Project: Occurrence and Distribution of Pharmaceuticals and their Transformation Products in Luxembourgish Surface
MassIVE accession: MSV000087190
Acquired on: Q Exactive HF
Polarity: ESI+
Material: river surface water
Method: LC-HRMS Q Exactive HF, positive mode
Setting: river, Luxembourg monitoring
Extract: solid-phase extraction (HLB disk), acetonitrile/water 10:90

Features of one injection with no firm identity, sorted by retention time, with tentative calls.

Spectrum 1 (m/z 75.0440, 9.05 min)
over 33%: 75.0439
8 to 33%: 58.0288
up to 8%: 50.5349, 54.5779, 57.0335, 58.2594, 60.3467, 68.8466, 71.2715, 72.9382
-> The ion is C3H7O2+.

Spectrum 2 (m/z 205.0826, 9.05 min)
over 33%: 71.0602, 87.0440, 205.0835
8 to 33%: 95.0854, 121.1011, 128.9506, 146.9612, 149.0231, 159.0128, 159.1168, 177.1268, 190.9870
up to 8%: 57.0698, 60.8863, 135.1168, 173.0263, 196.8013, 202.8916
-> The ion is C10H14NaO3+. Another ion of the same compound would help confirm this.

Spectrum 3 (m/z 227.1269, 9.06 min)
over 33%: 121.0645 [C8H9O+ (C4H10O3 lost)]
8 to 33%: 89.0595 [C4H9O2+ (C8H10O2 lost)], 93.0698 [C7H9+ (C5H10O4 lost)], 165.0906 [C10H13O2+ (C2H6O2 lost)], 227.1263 [C12H19O4+ (precursor)]
up to 8%: 69.0697 [C5H9+ (C7H10O4 lost)], 81.0698 [C6H9+ (C6H10O4 lost)], 91.0542 [C7H7+ (C5H12O4 lost)], 95.0854 [C7H11+ (C5H8O4 lost)], 97.1010 [C7H13+ (C5H6O4 lost)], 109.1010 [C8H13+ (C4H6O4 lost)], 135.1165 [C10H15+ (C2H4O4 lost)], 209.1647
-> C12H19O4+; most likely C12H18O4 as [M+H]+. No structure assigned. Estimated probability 0.80.
Structure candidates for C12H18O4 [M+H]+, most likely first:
2-[2-(2-phenoxyethoxy)ethoxy]ethanol, OCCOCCOCCOc1ccccc1 (43%)
not listed (57%)

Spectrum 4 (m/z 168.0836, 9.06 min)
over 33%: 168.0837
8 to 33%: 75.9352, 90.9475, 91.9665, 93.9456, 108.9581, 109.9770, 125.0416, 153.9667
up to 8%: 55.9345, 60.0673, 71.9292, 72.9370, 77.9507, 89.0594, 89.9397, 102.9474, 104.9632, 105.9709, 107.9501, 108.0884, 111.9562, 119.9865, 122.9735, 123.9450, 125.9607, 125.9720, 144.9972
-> Best ion formula, uncertain: C9H14NS+. A better scan would help confirm this.

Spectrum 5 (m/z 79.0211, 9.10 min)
over 33%: 63.9977, 79.0210 [C2H7OS+ (precursor)]
8 to 33%: 61.0107 [C2H5S+ (H2O lost)]
up to 8%: 62.0185
-> C2H6OS, seen as [M+H]+; assigned to Dimethyl sulfoxide, C[S+](C)[O-]. Estimated probability 0.90.
Structure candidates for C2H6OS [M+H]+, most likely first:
Dimethyl sulfoxide, C[S+](C)[O-] (90%)
not listed (10%)

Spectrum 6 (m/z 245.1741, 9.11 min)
over 33%: 115.0388 [C5H7O3+ (C8H18O lost)], 217.1001
8 to 33%: 57.0699 [C4H9+ (C9H16O4 lost)], 87.0440 [C4H7O2+ (C9H18O2 lost)], 133.0492 [C5H9O4+ (C8H16 lost)], 207.8663, 207.8780, 215.1020
up to 8%: 74.9220, 117.1019, 129.0546 [C6H9O3+ (C7H16O lost)], 190.9992, 227.8033
-> C13H25O4+; most likely C13H24O4 as [M+H]+. No structure assigned. Likely class: Fatty Acyls. A better scan would help confirm this. Estimated probability 0.75.

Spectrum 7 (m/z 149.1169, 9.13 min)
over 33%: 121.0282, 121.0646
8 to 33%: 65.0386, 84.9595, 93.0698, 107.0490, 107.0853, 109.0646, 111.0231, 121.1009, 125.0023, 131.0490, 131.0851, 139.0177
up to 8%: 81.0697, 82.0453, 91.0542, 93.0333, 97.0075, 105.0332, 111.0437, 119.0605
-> No confident match or formula.

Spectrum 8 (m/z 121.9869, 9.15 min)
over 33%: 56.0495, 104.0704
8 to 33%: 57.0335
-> No annotation.

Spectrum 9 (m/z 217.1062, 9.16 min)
over 33%: 111.0438 [C6H7O2+ (C4H10O3 lost)], 155.0699 [C8H11O3+ (C2H6O2 lost)], 173.0804 [C8H13O4+ (C2H4O lost)], 189.0865, 217.1059 [C10H17O5+ (precursor)]
8 to 33%: 89.0595 [C4H9O2+ (C6H8O3 lost)], 102.0547, 129.0543 [C6H9O3+ (C4H8O2 lost)], 143.0810, 199.0959 [C10H15O4+ (H2O lost)]
up to 8%: 83.0490 [C5H7O+ (C5H10O4 lost)], 83.0853 [C6H11+ (C4H6O5 lost)], 101.0596 [C5H9O2+ (C5H8O3 lost)]
-> Tentatively Lactone G (AA-DEG), O=C1CCCCC(=O)OCCOCCO1 or a related isomer (C10H16O5, [M+H]+). Estimated probability 0.60.
Structure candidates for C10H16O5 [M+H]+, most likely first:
Lactone G (AA-DEG), O=C1CCCCC(=O)OCCOCCO1 (46%)
not listed (54%)

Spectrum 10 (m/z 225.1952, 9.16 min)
over 33%: 225.1955 [C13H25N2O+ (precursor)]
8 to 33%: 128.1431 [C8H18N+ (C5H7NO lost)], 197.2008 [C12H25N2+ (CO lost)]
up to 8%: 98.0963 [C6H12N+ (C7H13NO lost)], 197.0086
-> Best ion formula, uncertain: C13H25N2O+. Estimated probability 0.66.

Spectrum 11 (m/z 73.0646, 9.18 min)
over 33%: 55.0543 [C4H7+ (H2O lost)], 73.0646 [C4H9O+ (precursor)]
-> C4H9O+; most likely C4H8O as [M+H]+. No structure assigned. Estimated probability 0.95.
Structure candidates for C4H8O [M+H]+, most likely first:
Butanone, CCC(C)=O (47%)
2-methylpropanal, CC(C)C=O (11%)
not listed (42%)

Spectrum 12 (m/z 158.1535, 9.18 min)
over 33%: 158.1535 [C9H20NO+ (precursor)]
8 to 33%: 102.0911 [C5H12NO+ (C4H8 lost)]
up to 8%: 53.0222, 57.0699 [C4H9+ (C5H11NO lost)], 58.0652 [C3H8N+ (C6H12O lost)], 76.9913, 84.9595, 88.0755 [C4H10NO+ (C5H10 lost)], 95.0488, 100.0758 [C5H10NO+ (C4H10 lost)], 102.9700, 109.0643, 112.0835, 128.0701, 129.9783, 141.0000, 144.0011, 150.1890
-> C9H20NO+; most likely C9H19NO as [M+H]+. No structure assigned. A better scan would help confirm this. Estimated probability 0.90.

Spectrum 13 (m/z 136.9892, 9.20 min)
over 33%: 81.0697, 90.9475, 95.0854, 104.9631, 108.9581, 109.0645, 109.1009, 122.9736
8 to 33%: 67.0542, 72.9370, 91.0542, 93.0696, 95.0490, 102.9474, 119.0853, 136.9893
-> Reads as iron adduct ion (FeC2H9O3+). Estimated probability 0.97.

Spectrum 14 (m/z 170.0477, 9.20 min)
over 33%: 152.0373 [C4H10NO3S+ (H2O lost)], 170.0478 [C4H12NO4S+ (precursor)]
8 to 33%: 108.0111 [C2H6NO2S+ (C2H6O2 lost)]
up to 8%: 70.0650 [C4H8N+ (H4O4S lost)], 159.0128
-> [M+H]+ of C4H11NO4S; best candidate, uncertain: 2-(2-hydroxyethylamino)ethanesulfonic acid, O=S(=O)(O)CCNCCO. Likely class: Organic sulfonic acids and derivatives. Estimated probability 0.58.
Structure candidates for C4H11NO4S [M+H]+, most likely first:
2-(2-hydroxyethylamino)ethanesulfonic acid, O=S(=O)(O)CCNCCO (58%)
not listed (42%)

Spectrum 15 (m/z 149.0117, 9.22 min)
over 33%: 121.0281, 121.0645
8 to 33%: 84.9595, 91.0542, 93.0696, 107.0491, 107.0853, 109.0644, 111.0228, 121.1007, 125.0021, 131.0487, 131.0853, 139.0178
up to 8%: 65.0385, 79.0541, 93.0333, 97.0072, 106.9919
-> Not annotated.

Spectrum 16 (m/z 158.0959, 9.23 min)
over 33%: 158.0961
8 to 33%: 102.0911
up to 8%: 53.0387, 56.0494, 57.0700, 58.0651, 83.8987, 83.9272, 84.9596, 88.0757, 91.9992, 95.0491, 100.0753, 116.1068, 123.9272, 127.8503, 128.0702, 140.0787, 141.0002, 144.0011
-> Best ion formula, uncertain: C11H12N+. Another ion of the same compound would help confirm this.

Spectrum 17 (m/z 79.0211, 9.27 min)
over 33%: 63.9977, 79.0210 [C2H7OS+ (precursor)]
8 to 33%: 61.0107 [C2H5S+ (H2O lost)]
up to 8%: 62.0185
-> C2H6OS, seen as [M+H]+; assigned to Dimethyl sulfoxide, C[S+](C)[O-]. Estimated probability 0.90.
Structure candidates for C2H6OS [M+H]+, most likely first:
Dimethyl sulfoxide, C[S+](C)[O-] (90%)
not listed (10%)

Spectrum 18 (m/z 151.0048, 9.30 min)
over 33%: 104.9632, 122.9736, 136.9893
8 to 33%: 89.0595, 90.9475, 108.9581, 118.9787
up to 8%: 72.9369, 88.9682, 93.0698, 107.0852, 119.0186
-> Reads as inorganic or metal-containing ion. Estimated probability 0.80.

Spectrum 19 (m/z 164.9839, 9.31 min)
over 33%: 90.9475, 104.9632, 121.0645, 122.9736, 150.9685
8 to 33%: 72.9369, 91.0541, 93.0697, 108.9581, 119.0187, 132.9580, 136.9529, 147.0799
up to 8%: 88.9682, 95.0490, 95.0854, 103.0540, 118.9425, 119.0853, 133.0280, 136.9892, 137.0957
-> Reads as iron adduct ion (FeC3H9O4+). Estimated probability 0.97.
